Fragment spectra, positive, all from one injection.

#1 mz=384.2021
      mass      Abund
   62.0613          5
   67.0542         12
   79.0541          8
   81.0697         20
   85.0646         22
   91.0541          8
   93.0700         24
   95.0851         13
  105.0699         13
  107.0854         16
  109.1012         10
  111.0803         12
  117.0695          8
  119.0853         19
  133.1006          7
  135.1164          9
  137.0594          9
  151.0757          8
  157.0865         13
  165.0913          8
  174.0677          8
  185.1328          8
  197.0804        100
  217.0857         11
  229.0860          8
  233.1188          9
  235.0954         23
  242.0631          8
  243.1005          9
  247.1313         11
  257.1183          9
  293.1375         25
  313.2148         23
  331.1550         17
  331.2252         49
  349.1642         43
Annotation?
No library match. No confident formula. Mass differences fit H2O + NH3 to 349.1642. Small ions: 165.0913 C10H13O2+, 151.0757 C9H11O2+, 135.1164 C10H15+, 133.1006 C10H13+, 119.0853 C9H11+, 117.0695 C9H9+, 111.0803 C7H11O+, 109.1012 C8H13+, 107.0854 C8H11+, 105.0699 C8H9+, 95.0851 C7H11+, 93.0700 C7H9+, 91.0541 C7H7+, 85.0646 C5H9O+, 81.0697 C6H9+, 79.0541 C6H7+, 67.0542 C5H7+. Eluted at 340 s.

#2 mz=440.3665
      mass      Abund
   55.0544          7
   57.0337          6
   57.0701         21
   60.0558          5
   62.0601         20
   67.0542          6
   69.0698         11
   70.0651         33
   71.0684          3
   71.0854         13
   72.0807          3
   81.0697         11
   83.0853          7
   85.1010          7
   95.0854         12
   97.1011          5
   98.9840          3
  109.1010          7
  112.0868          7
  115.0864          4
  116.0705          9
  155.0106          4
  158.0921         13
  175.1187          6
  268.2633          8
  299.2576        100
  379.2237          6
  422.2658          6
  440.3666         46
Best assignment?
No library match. No confident formula. Small ions: 158.0921 C6H12N3O2+, 116.0705 C5H10NO2+, 112.0868 C5H10N3+, 109.1010 C8H13+, 95.0854 C7H11+, 85.1010 C6H13+, 83.0853 C6H11+, 81.0697 C6H9+, 71.0854 C5H11+, 70.0651 C4H8N+, 69.0698 C5H9+, 67.0542 C5H7+, 62.0601 C2H8NO+, 57.0701 C4H9+, 57.0337 C3H5O+, 55.0544 C4H7+. Possible markers: 70.0651 (proline immonium). Eluted at 428 s.

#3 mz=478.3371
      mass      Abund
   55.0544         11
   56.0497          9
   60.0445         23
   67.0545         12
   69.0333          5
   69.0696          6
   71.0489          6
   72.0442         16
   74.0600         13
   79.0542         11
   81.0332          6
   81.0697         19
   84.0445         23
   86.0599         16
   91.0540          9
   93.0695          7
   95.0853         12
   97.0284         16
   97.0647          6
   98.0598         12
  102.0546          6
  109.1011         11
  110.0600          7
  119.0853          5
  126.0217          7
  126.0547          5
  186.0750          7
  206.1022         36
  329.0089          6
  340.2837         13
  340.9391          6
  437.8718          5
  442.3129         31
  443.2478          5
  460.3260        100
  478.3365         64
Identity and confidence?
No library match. No confident formula. Mass differences fit H2O to 460.3260. Small ions: 119.0853 C9H11+, 110.0600 C6H8NO+, 109.1011 C8H13+, 102.0546 C4H8NO2+, 98.0598 C5H8NO+, 97.0647 C6H9O+, 97.0284 C5H5O2+, 95.0853 C7H11+, 93.0695 C7H9+, 91.0540 C7H7+, 86.0599 C4H8NO+, 84.0445 C4H6NO+, 81.0697 C6H9+, 81.0332 C5H5O+, 79.0542 C6H7+, 74.0600 C3H8NO+, 72.0442 C3H6NO+, 71.0489 C4H7O+, 69.0696 C5H9+, 67.0545 C5H7+, 60.0445 C2H6NO+, 56.0497 C3H6N+, 55.0544 C4H7+. Possible markers: 84.0445 (glutamate or glutamine fragment). Eluted at 369 s.

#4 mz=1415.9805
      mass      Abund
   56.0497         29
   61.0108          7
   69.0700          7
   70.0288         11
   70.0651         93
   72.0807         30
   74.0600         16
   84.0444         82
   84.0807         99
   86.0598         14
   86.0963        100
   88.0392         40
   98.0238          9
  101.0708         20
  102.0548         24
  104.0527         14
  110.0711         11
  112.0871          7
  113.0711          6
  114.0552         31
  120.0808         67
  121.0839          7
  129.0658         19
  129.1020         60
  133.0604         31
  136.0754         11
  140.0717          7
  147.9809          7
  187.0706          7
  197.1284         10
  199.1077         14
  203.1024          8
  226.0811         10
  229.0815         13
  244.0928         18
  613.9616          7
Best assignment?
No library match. No confident formula. Small ions: 136.0754 C8H10NO+, 129.1020 C6H13N2O+, 129.0658 C5H9N2O2+, 120.0808 C8H10N+, 114.0552 C5H8NO2+, 113.0711 C5H9N2O+, 112.0871 C5H10N3+, 110.0711 C5H8N3+, 102.0548 C4H8NO2+, 101.0708 C4H9N2O+, 98.0238 C4H4NO2+, 88.0392 C3H6NO2+, 86.0963 C5H12N+, 86.0598 C4H8NO+, 84.0807 C5H10N+, 84.0444 C4H6NO+, 74.0600 C3H8NO+, 72.0807 C4H10N+, 70.0651 C4H8N+, 70.0288 C3H4NO+, 69.0700 C5H9+, 56.0497 C3H6N+. Possible markers: 120.0808 (phenylalanine immonium), 86.0963 (leucine or isoleucine immonium), 84.0807 (lysine or pipecolate immonium). Eluted at 317 s.

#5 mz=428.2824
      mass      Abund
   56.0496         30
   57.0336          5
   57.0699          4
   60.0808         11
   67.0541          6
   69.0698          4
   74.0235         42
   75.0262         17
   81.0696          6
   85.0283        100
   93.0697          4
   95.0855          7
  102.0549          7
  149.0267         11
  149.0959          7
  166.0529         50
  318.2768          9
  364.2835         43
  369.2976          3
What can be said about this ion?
Ion C23H42NO4S+, likely [M+H]+ of C23H41NO4S; structure open. Class: Carboxylic acids and derivatives. A better scan would help confirm this. Estimated probability 0.90. Eluted at 457 s.
Annotated peaks: 56.0496 C3H6N+; 57.0336 C3H5O+; 57.0699 C4H9+; 60.0808 C3H10N+; 67.0541 C5H7+; 69.0698 C5H9+; 74.0235 C2H4NO2+; 81.0696 C6H9+; 85.0283 C4H5O2+; 95.0855 C7H11+; 102.0549 C4H8NO2+; 149.0267 C5H9O3S+; 149.0959 C10H13O+; 166.0529 C5H12NO3S+; 364.2835 C22H38NO3+

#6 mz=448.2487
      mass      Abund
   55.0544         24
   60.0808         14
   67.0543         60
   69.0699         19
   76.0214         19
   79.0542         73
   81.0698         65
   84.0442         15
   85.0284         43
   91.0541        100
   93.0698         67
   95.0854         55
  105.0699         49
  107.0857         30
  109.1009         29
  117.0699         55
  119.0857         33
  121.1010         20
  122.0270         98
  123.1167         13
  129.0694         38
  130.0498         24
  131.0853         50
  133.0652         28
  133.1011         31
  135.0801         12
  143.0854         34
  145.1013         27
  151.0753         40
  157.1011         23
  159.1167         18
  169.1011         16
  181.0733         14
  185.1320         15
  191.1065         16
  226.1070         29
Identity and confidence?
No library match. No confident formula. Small ions: 169.1011 C13H13+, 159.1167 C12H15+, 157.1011 C12H13+, 145.1013 C11H13+, 143.0854 C11H11+, 135.0801 C9H11O+, 133.1011 C10H13+, 131.0853 C10H11+, 130.0498 C5H8NO3+, 129.0694 C10H9+, 123.1167 C9H15+, 121.1010 C9H13+, 119.0857 C9H11+, 117.0699 C9H9+, 109.1009 C8H13+, 107.0857 C8H11+, 105.0699 C8H9+, 95.0854 C7H11+, 93.0698 C7H9+, 91.0541 C7H7+, 85.0284 C4H5O2+, 84.0442 C4H6NO+, 81.0698 C6H9+, 79.0542 C6H7+, 69.0699 C5H9+, 67.0543 C5H7+, 60.0808 C3H10N+, 55.0544 C4H7+. Possible markers: 91.0541 (benzyl or tropylium), 85.0284 (the acylcarnitine marker), 84.0442 (glutamate or glutamine fragment). Eluted at 419 s.

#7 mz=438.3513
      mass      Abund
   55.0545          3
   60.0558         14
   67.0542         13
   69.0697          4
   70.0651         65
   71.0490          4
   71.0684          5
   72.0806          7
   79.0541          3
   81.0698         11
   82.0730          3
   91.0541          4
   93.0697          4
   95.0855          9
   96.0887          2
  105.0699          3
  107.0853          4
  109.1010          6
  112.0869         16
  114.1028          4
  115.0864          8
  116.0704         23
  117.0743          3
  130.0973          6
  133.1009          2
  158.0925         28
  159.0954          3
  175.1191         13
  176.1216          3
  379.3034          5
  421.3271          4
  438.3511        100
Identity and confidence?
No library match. No confident formula. Small ions: 158.0925 C6H12N3O2+, 130.0973 C5H12N3O+, 116.0704 C5H10NO2+, 115.0864 C5H11N2O+, 114.1028 C5H12N3+, 112.0869 C5H10N3+, 109.1010 C8H13+, 107.0853 C8H11+, 95.0855 C7H11+, 93.0697 C7H9+, 91.0541 C7H7+, 81.0698 C6H9+, 72.0806 C4H10N+, 71.0490 C4H7O+, 70.0651 C4H8N+, 69.0697 C5H9+, 67.0542 C5H7+. Possible markers: 70.0651 (proline immonium). Eluted at 415 s.

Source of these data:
Sample origin: Mus musculus
Instrument: Q Exactive
Study: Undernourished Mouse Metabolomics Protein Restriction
